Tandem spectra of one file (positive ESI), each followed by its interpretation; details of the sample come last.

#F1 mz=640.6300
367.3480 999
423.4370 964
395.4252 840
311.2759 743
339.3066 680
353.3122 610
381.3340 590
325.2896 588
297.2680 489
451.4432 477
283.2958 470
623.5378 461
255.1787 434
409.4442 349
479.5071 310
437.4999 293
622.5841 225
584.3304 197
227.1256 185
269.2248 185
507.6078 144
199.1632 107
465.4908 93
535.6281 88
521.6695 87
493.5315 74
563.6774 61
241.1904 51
Tentative composition C40H82NO4+. This scan alone may not settle the call. Retention time: 72.8 min.
Peak assignments: 311.2759 C23H35+ | 325.2896 C24H37+ | 339.3066 C25H39+ | 395.4252 C27H55O+ | 409.4442 C28H57O+ | 535.6281 C38H79+

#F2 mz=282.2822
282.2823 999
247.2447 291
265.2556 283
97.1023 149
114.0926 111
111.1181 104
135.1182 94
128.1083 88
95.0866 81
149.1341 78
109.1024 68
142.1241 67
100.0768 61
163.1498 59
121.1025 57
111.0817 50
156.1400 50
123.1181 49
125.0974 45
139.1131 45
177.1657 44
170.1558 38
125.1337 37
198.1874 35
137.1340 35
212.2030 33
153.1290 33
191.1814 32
Likely the lipid FA 18:1 amide (C18H35NO, [M+H]+). Retention time: 73.5 min.
Peak assignments: 95.0866 C7H11+ | 97.1023 C7H13+ | 100.0768 C5H10NO+ | 109.1024 C8H13+ | 111.0817 C7H11O+ | 111.1181 C8H15+ | 114.0926 C6H12NO+ | 121.1025 C9H13+ | 123.1181 C9H15+ | 125.0974 C8H13O+ | 125.1337 C9H17+ | 128.1083 C7H14NO+ | 135.1182 C10H15+ | 137.1340 C10H17+ | 139.1131 C9H15O+ | 142.1241 C8H16NO+ | 149.1341 C11H17+ | 153.1290 C10H17O+ | 156.1400 C9H18NO+ | 170.1558 C10H20NO+ | 198.1874 C12H24NO+ (loss of C6H12) | 212.2030 C13H26NO+ (loss of C5H10) | 247.2447 C18H31+ (loss of H2O + NH3) | 265.2556 C18H33O+ (loss of NH3) | 282.2823 C18H36NO+ (precursor)

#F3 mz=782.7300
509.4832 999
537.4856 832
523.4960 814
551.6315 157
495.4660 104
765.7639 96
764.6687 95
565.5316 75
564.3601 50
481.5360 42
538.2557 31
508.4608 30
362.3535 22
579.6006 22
Tentative composition C48H96NO6+. Retention time: 73.8 min.
Peak assignments: 481.5360 C33H69O+ | 565.5316 C36H69O4+

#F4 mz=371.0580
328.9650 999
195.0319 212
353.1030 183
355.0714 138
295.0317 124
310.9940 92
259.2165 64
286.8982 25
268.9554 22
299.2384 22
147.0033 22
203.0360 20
Likely metal adduct ion. This scan alone may not settle the call. Retention time: 72.8 min.

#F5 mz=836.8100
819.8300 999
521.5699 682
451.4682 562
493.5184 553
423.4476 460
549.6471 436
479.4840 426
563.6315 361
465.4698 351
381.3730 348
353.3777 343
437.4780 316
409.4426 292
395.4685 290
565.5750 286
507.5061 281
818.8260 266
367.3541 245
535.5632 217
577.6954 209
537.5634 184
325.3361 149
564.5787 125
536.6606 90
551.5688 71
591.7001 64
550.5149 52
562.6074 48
Tentative composition C53H106NO5+. This scan alone may not settle the call. Retention time: 73.7 min.
Peak assignments: 353.3777 C24H49O+ | 381.3730 C25H49O2+ | 395.4685 C28H59+ | 409.4426 C28H57O+ | 437.4780 C30H61O+ | 465.4698 C31H61O2+ | 479.4840 C32H63O2+ | 521.5699 C36H73O+ | 537.5634 C36H73O2+ | 564.5787 C37H74NO2+

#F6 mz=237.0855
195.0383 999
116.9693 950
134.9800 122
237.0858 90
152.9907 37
Probably not a sample metabolite as such: calcium adduct ion, CaC8H21O3S+. This scan alone may not settle the call. Retention time: 73.6 min.

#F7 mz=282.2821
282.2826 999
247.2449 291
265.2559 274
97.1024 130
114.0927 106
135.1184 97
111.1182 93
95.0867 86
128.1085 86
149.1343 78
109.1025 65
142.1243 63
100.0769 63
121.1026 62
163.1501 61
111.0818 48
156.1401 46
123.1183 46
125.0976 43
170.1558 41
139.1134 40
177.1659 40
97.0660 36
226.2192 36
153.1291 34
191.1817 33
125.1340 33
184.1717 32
Likely the lipid FA 18:1 amide (C18H35NO, [M+H]+). Retention time: 72.3 min.
Peak assignments: 95.0867 C7H11+ | 97.0660 C6H9O+ | 97.1024 C7H13+ | 100.0769 C5H10NO+ | 109.1025 C8H13+ | 111.0818 C7H11O+ | 111.1182 C8H15+ | 114.0927 C6H12NO+ | 121.1026 C9H13+ | 123.1183 C9H15+ | 125.0976 C8H13O+ | 125.1340 C9H17+ | 128.1085 C7H14NO+ | 135.1184 C10H15+ | 139.1134 C9H15O+ | 142.1243 C8H16NO+ | 149.1343 C11H17+ | 153.1291 C10H17O+ | 156.1401 C9H18NO+ | 170.1558 C10H20NO+ | 184.1717 C11H22NO+ (loss of C7H14) | 226.2192 C14H28NO+ (loss of C4H8) | 247.2449 C18H31+ (loss of H2O + NH3) | 265.2559 C18H33O+ (loss of NH3) | 282.2826 C18H36NO+ (precursor)

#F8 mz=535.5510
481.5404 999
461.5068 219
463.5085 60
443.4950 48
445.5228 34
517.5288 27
Likely inorganic or metal-containing ion. Retention time: 71.6 min.

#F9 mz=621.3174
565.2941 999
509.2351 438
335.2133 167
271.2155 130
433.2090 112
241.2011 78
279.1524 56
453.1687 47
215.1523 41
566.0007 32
Ion C33H51O7P2+, likely [M+H]+ of C33H50O7P2; structure open. Class: Benzene and substituted derivatives. This scan alone may not settle the call. Retention time: 74.0 min.
Possible structures for C33H50O7P2 [M+H]+ (probability): CC(C)(C)c1ccc(OP2OCC3(CO2)COP(=O)(Oc2ccc(C(C)(C)C)cc2C(C)(C)C)OC3)c(C(C)(C)C)c1: 0.29 | CC(C)(C)c1ccc(OP2(=O)OCC3(CO2)COP(=O)(c2ccc(C(C)(C)C)cc2C(C)(C)C)OC3)c(C(C)(C)C)c1 (in silico): 0.03 | not listed: 0.68
Peak assignments: 433.2090 C24H35O3P2+ | 453.1687 C22H31O6P2+ | 565.2941 C30H47O6P2+ (loss of C3H4O)

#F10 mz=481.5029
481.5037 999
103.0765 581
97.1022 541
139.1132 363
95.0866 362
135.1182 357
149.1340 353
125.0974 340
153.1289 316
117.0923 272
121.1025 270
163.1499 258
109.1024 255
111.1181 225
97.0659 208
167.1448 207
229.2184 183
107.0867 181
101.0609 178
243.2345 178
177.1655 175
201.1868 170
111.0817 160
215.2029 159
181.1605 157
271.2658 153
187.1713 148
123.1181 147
[M+H]+ of C32H64O2; a weak lead is Methyl hentriacontanoate, CCCCCCCCCCCCCCCCCCCCCCCCCCCCCCC(=O)OC or something close to it. Class: Fatty Acyls. Retention time: 71.8 min.
Possible structures for C32H64O2 [M+H]+ (probability): Methyl hentriacontanoate, CCCCCCCCCCCCCCCCCCCCCCCCCCCCCCC(=O)OC: 0.21 | ethyl triacontanoate, CCCCCCCCCCCCCCCCCCCCCCCCCCCCCC(=O)OCC: 0.05 | hexyl hexacosanoate, CCCCCCCCCCCCCCCCCCCCCCCCCC(=O)OCCCCCC: 0.04 | not listed: 0.70
Peak assignments: 95.0866 C7H11+ | 97.0659 C6H9O+ | 97.1022 C7H13+ | 101.0609 C5H9O2+ | 103.0765 C5H11O2+ | 107.0867 C8H11+ | 109.1024 C8H13+ | 111.0817 C7H11O+ | 111.1181 C8H15+ | 117.0923 C6H13O2+ | 121.1025 C9H13+ | 123.1181 C9H15+ | 125.0974 C8H13O+ | 135.1182 C10H15+ | 139.1132 C9H15O+ | 149.1340 C11H17+ | 153.1289 C10H17O+ | 163.1499 C12H19+ | 167.1448 C11H19O+ | 177.1655 C13H21+ | 181.1605 C12H21O+ | 187.1713 C11H23O2+ | 201.1868 C12H25O2+ | 215.2029 C13H27O2+ | 229.2184 C14H29O2+ | 243.2345 C15H31O2+ | 271.2658 C17H35O2+ | 481.5037 C32H65O2+ (precursor)

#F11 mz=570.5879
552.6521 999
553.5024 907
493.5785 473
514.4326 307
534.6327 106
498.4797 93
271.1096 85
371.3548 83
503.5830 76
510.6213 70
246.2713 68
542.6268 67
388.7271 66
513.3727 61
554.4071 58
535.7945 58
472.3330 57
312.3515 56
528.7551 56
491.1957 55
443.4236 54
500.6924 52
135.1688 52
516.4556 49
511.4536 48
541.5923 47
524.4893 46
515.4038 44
Tentative composition C36H76NO3+. This scan alone may not settle the call. Retention time: 71.7 min.

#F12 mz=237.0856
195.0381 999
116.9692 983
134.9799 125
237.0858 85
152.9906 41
Probably not a sample metabolite as such: calcium adduct ion, CaC8H21O3S+. This scan alone may not settle the call. Retention time: 72.5 min.

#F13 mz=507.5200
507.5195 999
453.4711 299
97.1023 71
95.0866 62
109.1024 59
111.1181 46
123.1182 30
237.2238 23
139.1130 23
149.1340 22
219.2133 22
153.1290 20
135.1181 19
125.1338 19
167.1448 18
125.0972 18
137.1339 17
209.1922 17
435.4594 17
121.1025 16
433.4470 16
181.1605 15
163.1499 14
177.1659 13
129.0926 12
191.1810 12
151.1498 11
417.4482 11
Tentative composition C34H67O2+. Retention time: 72.9 min.
Peak assignments: 95.0866 C7H11+ | 97.1023 C7H13+ | 109.1024 C8H13+ | 111.1181 C8H15+ | 121.1025 C9H13+ | 123.1182 C9H15+ | 125.0972 C8H13O+ | 125.1338 C9H17+ | 129.0926 C7H13O2+ | 135.1181 C10H15+ | 137.1339 C10H17+ | 139.1130 C9H15O+ | 149.1340 C11H17+ | 153.1290 C10H17O+ | 163.1499 C12H19+ | 167.1448 C11H19O+ | 177.1659 C13H21+ | 181.1605 C12H21O+ | 209.1922 C14H25O+ | 219.2133 C16H27+ | 237.2238 C16H29O+ | 433.4470 C30H57O+ (loss of C4H10O) | 435.4594 C30H59O+ (loss of C4H8O) | 453.4711 C30H61O2+ (loss of C4H6) | 507.5195 C34H67O2+ (precursor)

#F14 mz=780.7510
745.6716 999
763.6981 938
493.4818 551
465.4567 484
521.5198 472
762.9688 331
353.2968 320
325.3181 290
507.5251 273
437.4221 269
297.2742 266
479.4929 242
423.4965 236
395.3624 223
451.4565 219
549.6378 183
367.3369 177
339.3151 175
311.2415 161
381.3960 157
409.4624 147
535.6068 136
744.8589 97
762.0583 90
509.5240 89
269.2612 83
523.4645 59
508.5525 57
Tentative composition C49H98NO5+. This scan alone may not settle the call. Retention time: 72.4 min.

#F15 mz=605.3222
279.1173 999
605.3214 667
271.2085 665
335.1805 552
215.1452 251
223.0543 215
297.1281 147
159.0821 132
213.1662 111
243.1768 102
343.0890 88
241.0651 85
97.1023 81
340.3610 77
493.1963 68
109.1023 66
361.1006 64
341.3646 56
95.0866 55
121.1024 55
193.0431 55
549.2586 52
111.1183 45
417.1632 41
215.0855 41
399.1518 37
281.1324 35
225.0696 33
[M+H]+ of C33H50O6P2; probably Bis (2,4-di-tert-butylphenyl) pentaerythritol diphosphite, CC(C)(C)c1ccc(OP2OCC3(CO2)COP(Oc2ccc(C(C)(C)C)cc2C(C)(C)C)OC3)c(C(C)(C)C)c1 or a near isomer. Class: Benzene and substituted derivatives. Retention time: 72.1 min.
Possible structures for C33H50O6P2 [M+H]+ (probability): Bis (2,4-di-tert-butylphenyl) pentaerythritol diphosphite, CC(C)(C)c1ccc(OP2OCC3(CO2)COP(Oc2ccc(C(C)(C)C)cc2C(C)(C)C)OC3)c(C(C)(C)C)c1: 0.38 | not listed: 0.62
Peak assignments: 95.0866 C7H11+ | 97.1023 C7H13+ | 109.1023 C8H13+ | 111.1183 C8H15+ | 121.1024 C9H13+ | 159.0821 C11H11O+ | 213.1662 C16H21+ | 215.1452 C15H19O+ | 243.1768 C17H23O+ | 271.2085 C19H27O+ | 343.0890 C15H21O5P2+ | 361.1006 C15H23O6P2+ | 417.1632 C19H31O6P2+ | 493.1963 C25H35O6P2+ | 549.2586 C29H43O6P2+ (loss of C4H8) | 605.3214 C33H51O6P2+ (precursor)

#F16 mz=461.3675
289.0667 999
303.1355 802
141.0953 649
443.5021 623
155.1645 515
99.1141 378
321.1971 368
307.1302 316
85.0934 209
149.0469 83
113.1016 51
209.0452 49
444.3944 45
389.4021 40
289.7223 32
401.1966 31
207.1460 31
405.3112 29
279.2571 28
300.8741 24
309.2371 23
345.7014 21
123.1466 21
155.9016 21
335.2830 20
Tentative composition C29H49O4+. This scan alone may not settle the call. Some main peaks are unassigned, so the spectrum may be mixed. Retention time: 72.6 min.

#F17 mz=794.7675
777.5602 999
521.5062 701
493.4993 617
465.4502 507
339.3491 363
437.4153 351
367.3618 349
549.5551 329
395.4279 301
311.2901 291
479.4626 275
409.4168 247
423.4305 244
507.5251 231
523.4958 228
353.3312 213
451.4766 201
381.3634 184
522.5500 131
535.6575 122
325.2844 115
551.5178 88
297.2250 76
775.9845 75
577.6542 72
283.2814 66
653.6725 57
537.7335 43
Tentative composition C50H100NO5+. This scan alone may not settle the call. Retention time: 72.8 min.

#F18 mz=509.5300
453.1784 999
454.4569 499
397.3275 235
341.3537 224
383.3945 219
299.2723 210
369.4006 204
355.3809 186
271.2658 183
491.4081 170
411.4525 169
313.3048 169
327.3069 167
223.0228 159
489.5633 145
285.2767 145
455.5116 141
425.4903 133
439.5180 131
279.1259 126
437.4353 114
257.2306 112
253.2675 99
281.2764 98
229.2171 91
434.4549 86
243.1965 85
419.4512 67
Tentative composition C34H69O2+. This scan alone may not settle the call. Retention time: 72.8 min.

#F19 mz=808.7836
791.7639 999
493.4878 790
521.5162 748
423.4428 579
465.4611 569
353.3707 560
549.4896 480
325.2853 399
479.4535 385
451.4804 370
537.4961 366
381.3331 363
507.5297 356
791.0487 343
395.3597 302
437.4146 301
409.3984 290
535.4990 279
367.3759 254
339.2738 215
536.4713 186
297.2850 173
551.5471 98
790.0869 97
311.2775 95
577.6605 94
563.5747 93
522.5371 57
Tentative composition C51H102NO5+. This scan alone may not settle the call. Retention time: 73.1 min.
Peak assignments: 297.2850 C19H37O2+ | 311.2775 C23H35+ | 339.2738 C24H35O+ | 437.4146 C32H53+ | 479.4535 C31H59O3+ | 537.4961 C34H65O4+ | 551.5471 C36H71O3+ | 791.7639 C51H99O5+ (loss of NH3)

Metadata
Organism or sample type: Mus musculus
Acquired on: LTQ Orbitrap Velos
Preparation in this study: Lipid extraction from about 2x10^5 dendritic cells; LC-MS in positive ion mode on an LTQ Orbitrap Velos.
This injection: time: 0 h; treatment: untreated; method: lipidomics, positive mode, LTQ Orbitrap Velos; material: dendritic cells
Dataset: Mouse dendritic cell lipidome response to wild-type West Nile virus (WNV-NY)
